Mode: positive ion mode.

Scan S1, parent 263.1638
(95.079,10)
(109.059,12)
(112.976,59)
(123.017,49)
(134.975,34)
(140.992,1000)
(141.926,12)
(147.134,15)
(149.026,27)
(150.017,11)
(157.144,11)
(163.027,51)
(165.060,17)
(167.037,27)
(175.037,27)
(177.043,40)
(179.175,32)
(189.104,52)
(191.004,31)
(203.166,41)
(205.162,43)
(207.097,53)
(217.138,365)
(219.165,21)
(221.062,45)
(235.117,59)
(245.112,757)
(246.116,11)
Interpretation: Ion formula C16H23O3+; adduct and structure open. A better scan would help confirm this. Much of the strong signal is not assigned to this ion. RT 8.9 min.

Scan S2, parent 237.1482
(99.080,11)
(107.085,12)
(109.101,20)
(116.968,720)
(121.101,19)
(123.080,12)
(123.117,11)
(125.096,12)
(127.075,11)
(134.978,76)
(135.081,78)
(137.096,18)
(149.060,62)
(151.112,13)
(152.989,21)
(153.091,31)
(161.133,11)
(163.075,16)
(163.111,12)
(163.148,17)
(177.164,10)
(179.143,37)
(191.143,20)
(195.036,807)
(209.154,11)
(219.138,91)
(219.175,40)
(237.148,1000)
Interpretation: C14H21O3+; most likely C14H20O3 as [M+H]+. No structure assigned. Much of the strong signal is not assigned to this ion. RT 9.0 min.

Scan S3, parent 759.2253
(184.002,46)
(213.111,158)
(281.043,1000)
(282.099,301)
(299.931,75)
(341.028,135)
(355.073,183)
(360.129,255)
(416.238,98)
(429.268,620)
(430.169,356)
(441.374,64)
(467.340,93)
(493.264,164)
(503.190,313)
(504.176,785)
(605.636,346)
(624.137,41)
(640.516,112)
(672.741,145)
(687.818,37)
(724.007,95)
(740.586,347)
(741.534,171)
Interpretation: Candidate ion formulas, none certain: C32H43N2O17S+, score 0.12. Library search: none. RT 1.7 min.

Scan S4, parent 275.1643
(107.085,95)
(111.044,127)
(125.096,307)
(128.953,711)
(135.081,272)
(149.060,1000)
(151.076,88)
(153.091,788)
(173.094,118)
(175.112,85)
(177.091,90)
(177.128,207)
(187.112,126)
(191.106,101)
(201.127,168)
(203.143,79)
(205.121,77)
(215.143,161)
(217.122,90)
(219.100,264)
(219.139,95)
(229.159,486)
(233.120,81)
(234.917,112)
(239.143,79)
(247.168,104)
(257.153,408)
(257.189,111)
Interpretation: C17H23O3+; most likely C17H22O3 as [M+H]+. No structure assigned. (p = 0.75). RT 9.6 min.
Fragment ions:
- 257.153: C17H21O2+ (H2O lost)
- 247.168: C16H23O2+ (CO lost)
- 239.143: C17H19O+ (2 H2O lost)
- 229.159: C16H21O+ (CH2O2 lost)
- 217.122: C14H17O2+ (C3H6O lost)
- 215.143: C15H19O+ (C2H4O2 lost)
- 205.121: C13H17O2+ (C4H6O lost)
- 203.143: C14H19O+ (C3H4O2 lost)
- 201.127: C14H17O+ (C3H6O2 lost)
- 191.106: C12H15O2+ (C5H8O lost)
- 187.112: C13H15O+ (C4H8O2 lost)
- 177.128: C12H17O+ (C5H6O2 lost)
- 177.091: C11H13O2+ (C6H10O lost)
- 175.112: C12H15O+
- 153.091: C9H13O2+
- 151.076: C9H11O2+
- 149.060: C9H9O2+
- 135.081: C9H11O+
- 125.096: C8H13O+
- 111.044: C6H7O2+
- 107.085: C8H11+

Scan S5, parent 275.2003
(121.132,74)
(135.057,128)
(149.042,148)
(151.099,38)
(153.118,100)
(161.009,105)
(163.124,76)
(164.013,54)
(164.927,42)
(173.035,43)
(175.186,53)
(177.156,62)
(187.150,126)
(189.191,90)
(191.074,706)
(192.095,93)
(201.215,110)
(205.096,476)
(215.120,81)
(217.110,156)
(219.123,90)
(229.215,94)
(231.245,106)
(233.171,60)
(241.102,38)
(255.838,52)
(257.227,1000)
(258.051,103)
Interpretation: Ion formula C18H27O2+; adduct and structure open. A better scan would help confirm this. Much of the strong signal is not assigned to this ion. RT 16.5 min.

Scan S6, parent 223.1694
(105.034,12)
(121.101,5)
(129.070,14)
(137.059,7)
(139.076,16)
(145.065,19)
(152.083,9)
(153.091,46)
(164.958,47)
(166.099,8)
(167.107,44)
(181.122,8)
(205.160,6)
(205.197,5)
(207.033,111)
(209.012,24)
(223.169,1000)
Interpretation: Best ion formula, uncertain: C14H23O2+. RT 11.2 min.

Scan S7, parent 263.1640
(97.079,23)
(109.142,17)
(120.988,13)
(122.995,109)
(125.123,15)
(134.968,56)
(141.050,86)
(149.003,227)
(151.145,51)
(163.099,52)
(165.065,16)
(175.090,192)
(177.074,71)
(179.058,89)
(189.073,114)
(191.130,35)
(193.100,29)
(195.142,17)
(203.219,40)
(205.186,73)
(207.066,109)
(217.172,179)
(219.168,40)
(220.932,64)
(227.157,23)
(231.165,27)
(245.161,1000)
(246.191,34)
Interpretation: Ion formula C16H23O3+; adduct and structure open. A better scan would help confirm this. Much of the strong signal is not assigned to this ion. RT 10.5 min.

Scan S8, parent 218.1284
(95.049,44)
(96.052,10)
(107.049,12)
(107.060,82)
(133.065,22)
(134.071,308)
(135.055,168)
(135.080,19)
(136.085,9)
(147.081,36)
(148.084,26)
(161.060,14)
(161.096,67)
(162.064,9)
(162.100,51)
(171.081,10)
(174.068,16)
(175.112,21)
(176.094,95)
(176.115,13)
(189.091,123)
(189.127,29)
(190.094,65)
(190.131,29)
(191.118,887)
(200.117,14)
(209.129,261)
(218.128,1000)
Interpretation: Best ion formula, uncertain: C12H16N3O+. (p = 0.51). RT 8.2 min.
Fragment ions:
- 218.128: C12H16N3O+ precursor
- 191.118: C11H15N2O+ (HCN lost)
- 176.094: C10H12N2O+•
- 161.096: C11H13O+ (CH3N3 lost)
- 147.081: C10H11O+ (C2H5N3 lost)
- 135.055: C7H7N2O+ (C5H9N lost)
- 134.071: C7H8N3+ (C5H8O lost)
- 107.060: C6H7N2+
- 95.049: C6H7O+

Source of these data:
Sample origin: Homo sapiens
Instrument: LTQ Orbitrap Velos
Preparation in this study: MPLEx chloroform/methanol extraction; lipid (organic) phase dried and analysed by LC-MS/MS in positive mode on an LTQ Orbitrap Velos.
Method: lipidomics, positive mode
Material: Calu-3 2B4 cells
Treatment: MERS-CoV delta16 mutant infection
Time: 0 hours
Study: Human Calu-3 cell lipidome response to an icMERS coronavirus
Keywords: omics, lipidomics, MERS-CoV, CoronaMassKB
